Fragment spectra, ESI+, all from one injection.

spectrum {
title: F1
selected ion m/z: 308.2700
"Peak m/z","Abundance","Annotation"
"98.9826","15",""
"109.0750","46","C6H9N2+"
"119.0628","7",""
"126.1008","25",""
"127.1058","7",""
"128.0716","8",""
"163.1016","9",""
"207.0881","9",""
"211.0074","8",""
"217.0553","8",""
"240.2320","96","C15H30NO+"
"241.2352","43",""
"247.1945","9",""
"248.9139","8",""
"251.1698","9",""
"283.9079","8",""
"306.1459","9",""
"308.2701","100","precursor"
}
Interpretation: Best ion formula, uncertain: C18H34N3O+. tR 292 s.
Ranked candidates for C18H33N3O [M+H]+: N-(3-imidazol-1-ylpropyl)dodecanamide, CCCCCCCCCCCC(=O)NCCCn1ccnc1, p=0.38; none of these, p=0.62

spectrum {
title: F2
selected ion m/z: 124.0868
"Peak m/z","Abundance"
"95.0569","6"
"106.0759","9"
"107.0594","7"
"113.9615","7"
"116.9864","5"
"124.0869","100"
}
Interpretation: Ion C6H10N3+, likely [M+H]+ of C6H9N3; structure open. tR 320 s.

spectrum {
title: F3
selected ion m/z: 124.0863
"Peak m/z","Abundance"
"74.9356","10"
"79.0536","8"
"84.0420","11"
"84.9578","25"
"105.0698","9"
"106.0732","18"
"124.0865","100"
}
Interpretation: Ion formula C6H10N3+; adduct and structure open. A better scan would help confirm this. tR 326 s.

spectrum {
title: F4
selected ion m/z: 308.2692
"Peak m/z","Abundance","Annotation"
"109.0773","19",""
"112.9938","2",""
"126.1037","8",""
"127.1035","3",""
"183.1736","6","C12H23O+"
"194.9882","2",""
"240.2326","100","C15H30NO+"
"241.2352","12",""
"308.2707","85","precursor"
}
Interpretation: Best ion formula, uncertain: C18H34N3O+. A better scan would help confirm this. tR 292 s.
Ranked candidates for C18H33N3O [M+H]+: N-(3-imidazol-1-ylpropyl)dodecanamide, CCCCCCCCCCCC(=O)NCCCn1ccnc1, p=0.24; none of these, p=0.76

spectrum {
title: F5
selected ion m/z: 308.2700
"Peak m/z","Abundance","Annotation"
"81.0450","3",""
"81.0698","4","C6H9+"
"109.0755","31","C6H9N2+"
"109.1052","5",""
"118.0593","4",""
"123.0744","4",""
"126.1106","4",""
"153.0926","3",""
"183.1765","3",""
"184.9810","3",""
"240.2316","100","C15H30NO+"
"241.2359","18",""
"242.2428","4",""
"256.9525","5",""
"276.8459","5",""
"278.9471","3",""
"286.1850","4",""
"308.2701","99","precursor"
}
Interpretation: Best ion formula, uncertain: C18H34N3O+. A better scan would help confirm this. tR 290 s.
Ranked candidates for C18H33N3O [M+H]+: N-(3-imidazol-1-ylpropyl)dodecanamide, CCCCCCCCCCCC(=O)NCCCn1ccnc1, p=0.24; none of these, p=0.76

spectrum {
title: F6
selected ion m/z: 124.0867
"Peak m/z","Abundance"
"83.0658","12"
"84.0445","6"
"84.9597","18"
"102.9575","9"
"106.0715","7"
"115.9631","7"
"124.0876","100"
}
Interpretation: Ion formula C6H10N3+; adduct and structure open. A better scan would help confirm this. tR 348 s.

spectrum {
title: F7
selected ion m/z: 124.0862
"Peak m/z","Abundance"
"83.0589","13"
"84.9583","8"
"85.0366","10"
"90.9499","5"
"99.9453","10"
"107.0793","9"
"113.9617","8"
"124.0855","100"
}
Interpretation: Ion formula C6H10N3+; adduct and structure open. A better scan would help confirm this. tR 317 s.

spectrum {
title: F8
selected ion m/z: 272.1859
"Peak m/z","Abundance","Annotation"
"100.0390","100","C4H6NO2+"
"115.9586","5",""
"124.0384","5","C6H6NO2+"
"142.0508","53",""
"149.0164","5",""
"159.0347","4",""
"160.0626","25",""
"161.0625","4",""
"170.0225","5",""
"172.0757","5",""
"176.0236","4",""
"184.9883","4",""
"196.9766","6",""
"203.0238","5",""
"216.0334","4",""
"237.9230","5",""
"244.0556","5",""
"255.1181","4",""
}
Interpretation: Ion C14H26NO4+, likely [M+H]+ of C14H25NO4; structure open. A better scan would help confirm this. tR 258 s.

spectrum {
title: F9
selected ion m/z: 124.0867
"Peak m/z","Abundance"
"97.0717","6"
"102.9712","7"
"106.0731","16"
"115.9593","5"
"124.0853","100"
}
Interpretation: Ion C6H10N3+, likely [M+H]+ of C6H9N3; structure open. tR 349 s.

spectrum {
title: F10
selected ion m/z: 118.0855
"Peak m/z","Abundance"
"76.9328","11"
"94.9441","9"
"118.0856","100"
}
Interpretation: Best ion formula, uncertain: C5H12NO2+. A better scan would help confirm this. tR 326 s.

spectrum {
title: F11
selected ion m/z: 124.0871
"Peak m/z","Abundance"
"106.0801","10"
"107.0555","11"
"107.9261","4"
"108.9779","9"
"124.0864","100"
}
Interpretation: Best ion formula, uncertain: C6H10N3+. tR 332 s.

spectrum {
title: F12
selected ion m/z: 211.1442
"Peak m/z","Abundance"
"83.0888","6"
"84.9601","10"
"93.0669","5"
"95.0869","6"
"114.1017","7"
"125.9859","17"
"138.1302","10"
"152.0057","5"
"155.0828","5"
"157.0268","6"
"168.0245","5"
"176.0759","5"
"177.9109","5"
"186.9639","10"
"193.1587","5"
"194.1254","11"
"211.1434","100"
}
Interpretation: Ion formula C11H19N2O2+; adduct and structure open. A better scan would help confirm this. tR 256 s.

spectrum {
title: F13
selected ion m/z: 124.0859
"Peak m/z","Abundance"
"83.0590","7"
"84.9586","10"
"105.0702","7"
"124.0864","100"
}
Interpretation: Ion formula C6H10N3+; adduct and structure open. A better scan would help confirm this. tR 342 s.

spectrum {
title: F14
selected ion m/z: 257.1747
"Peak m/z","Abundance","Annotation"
"81.0336","7","C5H5O+"
"99.0438","26","C5H7O2+"
"111.0429","6","C6H7O2+"
"113.1362","7",""
"122.1073","7",""
"127.0386","100","C6H7O3+"
"127.0743","5","C7H11O2+"
"130.0462","6",""
"145.0401","9",""
"174.0768","8",""
"185.0581","7",""
"194.9435","5",""
"197.0699","7",""
"199.0890","9",""
"200.2010","10",""
"229.1555","8",""
"252.9479","7",""
"255.1478","7",""
}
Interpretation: Best ion formula, uncertain: C14H25O4+. tR 263 s.

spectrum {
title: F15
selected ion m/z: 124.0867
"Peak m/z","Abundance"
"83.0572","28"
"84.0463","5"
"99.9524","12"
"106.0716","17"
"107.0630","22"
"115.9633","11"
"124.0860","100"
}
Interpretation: Ion formula C6H10N3+; adduct and structure open. A better scan would help confirm this. tR 347 s.

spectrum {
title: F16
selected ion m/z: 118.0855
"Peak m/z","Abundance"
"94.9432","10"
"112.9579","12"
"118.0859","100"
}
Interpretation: Best ion formula, uncertain: C5H12NO2+. A better scan would help confirm this. tR 325 s.

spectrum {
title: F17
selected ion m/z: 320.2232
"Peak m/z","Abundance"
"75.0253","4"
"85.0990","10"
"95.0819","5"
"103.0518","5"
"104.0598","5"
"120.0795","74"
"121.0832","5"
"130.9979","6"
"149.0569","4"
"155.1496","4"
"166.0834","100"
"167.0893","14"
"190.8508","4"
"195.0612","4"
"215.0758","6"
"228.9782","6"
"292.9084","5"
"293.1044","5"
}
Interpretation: Ion formula C19H30NO3+; adduct and structure open. A better scan would help confirm this. Much of the strong signal is not assigned to this ion. tR 268 s.

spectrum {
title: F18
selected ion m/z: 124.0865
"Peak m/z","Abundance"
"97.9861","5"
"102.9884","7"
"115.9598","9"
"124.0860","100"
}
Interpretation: Best ion formula, uncertain: C6H10N3+. tR 334 s.

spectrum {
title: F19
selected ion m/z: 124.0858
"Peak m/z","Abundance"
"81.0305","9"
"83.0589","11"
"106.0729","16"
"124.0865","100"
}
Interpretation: Best ion formula, uncertain: C6H10N3+. A better scan would help confirm this. tR 325 s.

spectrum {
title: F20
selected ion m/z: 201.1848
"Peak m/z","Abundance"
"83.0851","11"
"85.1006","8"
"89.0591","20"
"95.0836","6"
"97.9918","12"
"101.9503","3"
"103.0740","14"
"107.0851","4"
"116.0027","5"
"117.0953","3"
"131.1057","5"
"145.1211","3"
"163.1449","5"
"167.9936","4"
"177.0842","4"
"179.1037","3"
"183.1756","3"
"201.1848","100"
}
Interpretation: Ion formula C12H25O2+; adduct and structure open. tR 302 s.

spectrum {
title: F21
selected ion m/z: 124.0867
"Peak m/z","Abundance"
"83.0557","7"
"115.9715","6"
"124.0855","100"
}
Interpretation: Ion formula C6H10N3+; adduct and structure open. A better scan would help confirm this. tR 341 s.

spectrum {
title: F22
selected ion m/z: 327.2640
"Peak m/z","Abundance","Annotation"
"85.0762","5","C4H9N2+"
"103.0240","4",""
"108.9520","4",""
"110.0418","4",""
"110.0584","18","C6H8NO+"
"117.0671","5",""
"128.0702","100","C6H10NO2+"
"129.0708","6",""
"145.0941","8",""
"145.1132","7",""
"187.1158","4",""
"200.1910","6",""
"226.2158","9","C14H28NO+"
"240.2327","6","C15H30NO+"
"241.2343","5",""
"280.3040","4",""
"325.0774","4",""
"325.1737","5",""
}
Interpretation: Ion C18H35N2O3+, likely [M+H]+ of C18H34N2O3; structure open. tR 276 s.

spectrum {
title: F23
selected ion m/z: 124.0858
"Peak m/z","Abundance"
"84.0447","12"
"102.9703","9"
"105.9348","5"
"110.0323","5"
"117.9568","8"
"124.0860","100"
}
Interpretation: Best ion formula, uncertain: C6H10N3+. A better scan would help confirm this. tR 297 s.

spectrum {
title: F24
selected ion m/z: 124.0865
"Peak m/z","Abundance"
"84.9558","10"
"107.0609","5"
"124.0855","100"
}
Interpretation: Ion C6H10N3+, likely [M+H]+ of C6H9N3; structure open. tR 329 s.

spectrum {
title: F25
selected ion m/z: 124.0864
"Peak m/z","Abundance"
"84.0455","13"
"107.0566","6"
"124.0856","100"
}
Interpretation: Best ion formula, uncertain: C6H10N3+. A better scan would help confirm this. tR 333 s.

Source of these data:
Species named by the depositors: Homo sapiens
Mass spectrometer: maXis
Study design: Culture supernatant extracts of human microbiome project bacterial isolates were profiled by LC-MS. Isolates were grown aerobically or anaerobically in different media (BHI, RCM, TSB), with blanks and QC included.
Medium: tryptic soy broth
Material: culture supernatant
Strain: Lactobacillus gasseri EX336960VC07
Extract: SPE, 100% methanol elution
Method: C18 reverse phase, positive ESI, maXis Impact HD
Setting: anaerobic
Title: HMP cultures full set
